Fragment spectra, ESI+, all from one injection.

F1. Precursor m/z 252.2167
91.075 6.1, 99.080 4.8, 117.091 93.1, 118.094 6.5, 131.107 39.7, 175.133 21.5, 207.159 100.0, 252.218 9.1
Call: By mass alone: 91.075 C4H11O2+. tR 4.4 min.

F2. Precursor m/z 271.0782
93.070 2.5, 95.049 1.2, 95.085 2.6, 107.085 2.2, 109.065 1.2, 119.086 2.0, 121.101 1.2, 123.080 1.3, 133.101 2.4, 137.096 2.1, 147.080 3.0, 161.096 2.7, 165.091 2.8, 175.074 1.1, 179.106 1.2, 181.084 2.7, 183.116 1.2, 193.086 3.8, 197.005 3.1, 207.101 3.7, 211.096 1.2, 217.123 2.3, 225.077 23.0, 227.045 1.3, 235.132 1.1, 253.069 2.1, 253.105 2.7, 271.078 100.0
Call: By mass alone: 133.101 C10H13+, 119.086 C9H11+, 109.065 C7H9O+, 107.085 C8H11+, 93.070 C7H9+. tR 4.8 min.

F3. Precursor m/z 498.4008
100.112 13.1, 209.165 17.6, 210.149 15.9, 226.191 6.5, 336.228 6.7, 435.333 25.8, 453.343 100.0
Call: By mass alone: 100.112 C6H14N+. tR 4.8 min.

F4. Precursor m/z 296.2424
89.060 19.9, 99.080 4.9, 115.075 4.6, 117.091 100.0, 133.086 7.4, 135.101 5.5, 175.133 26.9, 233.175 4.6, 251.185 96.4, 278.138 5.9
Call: By mass alone: 135.101 C6H15O3+, 89.060 C4H9O2+. Commonly read as 89.060 (polyethylene glycol unit), though other structures fit. tR 4.6 min.

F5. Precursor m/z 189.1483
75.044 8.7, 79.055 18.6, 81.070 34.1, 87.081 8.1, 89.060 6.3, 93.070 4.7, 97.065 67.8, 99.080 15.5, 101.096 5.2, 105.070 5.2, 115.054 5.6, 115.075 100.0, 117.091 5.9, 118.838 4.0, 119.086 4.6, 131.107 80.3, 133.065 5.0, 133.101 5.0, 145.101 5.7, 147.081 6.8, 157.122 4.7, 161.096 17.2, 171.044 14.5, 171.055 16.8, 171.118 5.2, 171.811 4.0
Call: By mass alone: 131.107 C7H15O2+, 99.080 C6H11O+, 89.060 C4H9O2+, 87.081 C5H11O+, 75.044 C3H7O2+. tR 4.5 min.

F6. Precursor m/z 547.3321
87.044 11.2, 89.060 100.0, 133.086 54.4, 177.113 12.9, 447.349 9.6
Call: By mass alone: 133.086 C6H13O3+, 89.060 C4H9O2+, 87.044 C4H7O2+. Commonly read as 133.086 (polyethylene glycol unit), 89.060 (polyethylene glycol unit), though other structures fit. tR 4.5 min.

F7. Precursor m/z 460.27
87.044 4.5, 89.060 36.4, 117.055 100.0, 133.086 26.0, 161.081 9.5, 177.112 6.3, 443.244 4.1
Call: By mass alone: 133.086 C6H13O3+, 117.055 C5H9O3+, 89.060 C4H9O2+. Commonly read as 133.086 (polyethylene glycol unit), 89.060 (polyethylene glycol unit), though other structures fit. tR 4.6 min.

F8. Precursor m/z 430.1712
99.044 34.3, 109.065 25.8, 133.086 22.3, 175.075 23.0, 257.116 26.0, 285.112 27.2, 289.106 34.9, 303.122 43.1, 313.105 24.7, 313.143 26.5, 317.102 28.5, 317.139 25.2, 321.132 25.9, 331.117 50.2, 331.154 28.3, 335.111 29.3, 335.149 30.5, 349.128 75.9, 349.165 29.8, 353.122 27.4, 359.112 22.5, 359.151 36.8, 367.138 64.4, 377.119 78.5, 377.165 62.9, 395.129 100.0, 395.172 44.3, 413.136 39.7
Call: By mass alone: 133.086 C6H13O3+, 109.065 C7H9O+. Commonly read as 133.086 (polyethylene glycol unit), though other structures fit. tR 4.7 min.

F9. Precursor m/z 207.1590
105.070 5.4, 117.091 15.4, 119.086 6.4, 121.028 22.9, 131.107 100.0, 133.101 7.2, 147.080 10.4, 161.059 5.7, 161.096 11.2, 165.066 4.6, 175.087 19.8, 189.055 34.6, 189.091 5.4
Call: By mass alone: 131.107 C7H15O2+. tR 4.8 min.

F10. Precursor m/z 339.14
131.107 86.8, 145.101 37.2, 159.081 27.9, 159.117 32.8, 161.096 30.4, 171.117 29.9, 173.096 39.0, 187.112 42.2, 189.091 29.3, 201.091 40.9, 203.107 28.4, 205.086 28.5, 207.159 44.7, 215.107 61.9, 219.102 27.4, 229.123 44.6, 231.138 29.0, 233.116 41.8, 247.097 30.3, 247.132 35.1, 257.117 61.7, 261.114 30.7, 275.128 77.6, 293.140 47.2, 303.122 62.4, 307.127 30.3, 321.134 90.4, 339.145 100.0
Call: By mass alone: 171.117 C13H15+, 159.117 C12H15+, 145.101 C11H13+, 131.107 C7H15O2+. tR 4.5 min.

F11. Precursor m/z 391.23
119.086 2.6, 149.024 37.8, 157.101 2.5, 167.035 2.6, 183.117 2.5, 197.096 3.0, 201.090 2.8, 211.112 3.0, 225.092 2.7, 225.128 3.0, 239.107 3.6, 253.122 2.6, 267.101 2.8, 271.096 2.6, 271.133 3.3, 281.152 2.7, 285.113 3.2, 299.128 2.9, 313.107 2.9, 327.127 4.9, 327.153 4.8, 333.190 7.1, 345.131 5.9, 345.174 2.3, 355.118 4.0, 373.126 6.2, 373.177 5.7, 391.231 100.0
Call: By mass alone: 157.101 C12H13+, 119.086 C9H11+. tR 4.7 min.

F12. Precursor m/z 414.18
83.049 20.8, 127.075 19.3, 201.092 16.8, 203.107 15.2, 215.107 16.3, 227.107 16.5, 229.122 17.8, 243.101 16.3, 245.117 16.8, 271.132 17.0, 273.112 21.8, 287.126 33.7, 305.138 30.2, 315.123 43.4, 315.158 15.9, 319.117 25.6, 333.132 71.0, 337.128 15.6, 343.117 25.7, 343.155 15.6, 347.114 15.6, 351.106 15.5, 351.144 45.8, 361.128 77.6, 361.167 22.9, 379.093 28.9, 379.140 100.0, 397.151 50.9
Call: Likely metal adduct ion. Confidence 0.60. tR 4.5 min.

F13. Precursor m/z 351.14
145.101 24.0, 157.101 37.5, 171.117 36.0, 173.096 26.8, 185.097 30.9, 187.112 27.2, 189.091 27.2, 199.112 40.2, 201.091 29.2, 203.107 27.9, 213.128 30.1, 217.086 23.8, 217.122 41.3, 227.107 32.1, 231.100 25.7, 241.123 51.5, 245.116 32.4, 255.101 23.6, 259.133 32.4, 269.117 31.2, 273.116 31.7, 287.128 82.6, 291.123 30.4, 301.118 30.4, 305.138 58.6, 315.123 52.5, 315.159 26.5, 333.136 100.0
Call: By mass alone: 171.117 C13H15+, 157.101 C12H13+, 145.101 C11H13+. tR 4.7 min.

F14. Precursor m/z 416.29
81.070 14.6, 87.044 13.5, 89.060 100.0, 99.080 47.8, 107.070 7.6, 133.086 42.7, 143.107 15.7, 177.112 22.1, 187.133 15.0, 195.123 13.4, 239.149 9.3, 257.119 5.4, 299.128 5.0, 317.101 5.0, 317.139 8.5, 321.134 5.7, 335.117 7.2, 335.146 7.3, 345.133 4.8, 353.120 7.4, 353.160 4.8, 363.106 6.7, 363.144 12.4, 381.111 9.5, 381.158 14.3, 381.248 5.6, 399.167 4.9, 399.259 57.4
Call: By mass alone: 143.107 C8H15O2+, 133.086 C6H13O3+, 107.070 C4H11O3+, 99.080 C6H11O+, 89.060 C4H9O2+, 87.044 C4H7O2+, 81.070 C6H9+. Commonly read as 133.086 (polyethylene glycol unit), 89.060 (polyethylene glycol unit), though other structures fit. tR 4.7 min.

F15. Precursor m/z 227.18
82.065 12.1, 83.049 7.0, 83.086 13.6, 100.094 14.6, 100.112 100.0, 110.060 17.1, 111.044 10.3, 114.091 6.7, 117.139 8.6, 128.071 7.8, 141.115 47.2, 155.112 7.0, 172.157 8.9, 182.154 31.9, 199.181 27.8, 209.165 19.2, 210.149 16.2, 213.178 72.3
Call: By mass alone: 83.086 C6H11+. tR 4.7 min.

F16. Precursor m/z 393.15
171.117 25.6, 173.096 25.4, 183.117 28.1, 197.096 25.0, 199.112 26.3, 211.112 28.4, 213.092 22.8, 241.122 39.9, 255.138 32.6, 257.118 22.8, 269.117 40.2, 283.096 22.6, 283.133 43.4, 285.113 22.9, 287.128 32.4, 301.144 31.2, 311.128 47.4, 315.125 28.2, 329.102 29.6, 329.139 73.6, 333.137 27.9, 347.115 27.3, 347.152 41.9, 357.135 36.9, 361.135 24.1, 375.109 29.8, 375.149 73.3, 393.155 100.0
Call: Likely calcium adduct ion: CaC15H31NO6S+. Confidence 0.68. tR 4.5 min.

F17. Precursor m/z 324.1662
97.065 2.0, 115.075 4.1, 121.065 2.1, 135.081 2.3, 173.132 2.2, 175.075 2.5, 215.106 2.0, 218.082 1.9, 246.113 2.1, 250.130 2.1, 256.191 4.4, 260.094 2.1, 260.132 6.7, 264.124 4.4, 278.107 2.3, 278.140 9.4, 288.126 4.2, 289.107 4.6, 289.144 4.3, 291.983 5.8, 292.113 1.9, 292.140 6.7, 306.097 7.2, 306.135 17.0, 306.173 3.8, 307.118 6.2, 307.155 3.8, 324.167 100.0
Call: By mass alone: 173.132 C13H17+, 121.065 C8H9O+, 115.075 C6H11O2+, 97.065 C6H9O+. tR 4.4 min.

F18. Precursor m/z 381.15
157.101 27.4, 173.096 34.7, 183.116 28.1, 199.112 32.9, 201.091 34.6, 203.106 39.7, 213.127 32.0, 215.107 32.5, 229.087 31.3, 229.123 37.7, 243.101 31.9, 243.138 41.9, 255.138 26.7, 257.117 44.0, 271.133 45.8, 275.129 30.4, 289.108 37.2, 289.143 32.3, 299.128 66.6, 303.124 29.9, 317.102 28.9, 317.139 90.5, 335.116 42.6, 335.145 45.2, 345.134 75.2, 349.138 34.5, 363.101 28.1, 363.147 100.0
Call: Likely calcium adduct ion: CaC14H31NO6S+. Confidence 0.53. tR 4.5 min.

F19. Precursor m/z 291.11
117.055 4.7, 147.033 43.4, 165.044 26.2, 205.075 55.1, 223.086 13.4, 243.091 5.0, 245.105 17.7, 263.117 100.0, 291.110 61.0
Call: Likely calcium adduct ion: CaC11H23O6+. Confidence 0.83. tR 4.6 min.

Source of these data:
Source given for the study: environmental samples
MS platform: Q Exactive
Study design: Coral reef dissolved organic matter was extracted from incubation experiments in Hawaii and analysed by untargeted LC-MS/MS. The design likely compares incubations with different benthic organisms and water sources.
Preparation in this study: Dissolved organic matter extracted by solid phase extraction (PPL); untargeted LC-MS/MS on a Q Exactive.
Setting: coral reef incubation experiment
Extract: solid phase extraction PPL
Material: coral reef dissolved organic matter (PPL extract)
Data set: Coral reef DOM - REACTOME Hawaii 2017
Accession: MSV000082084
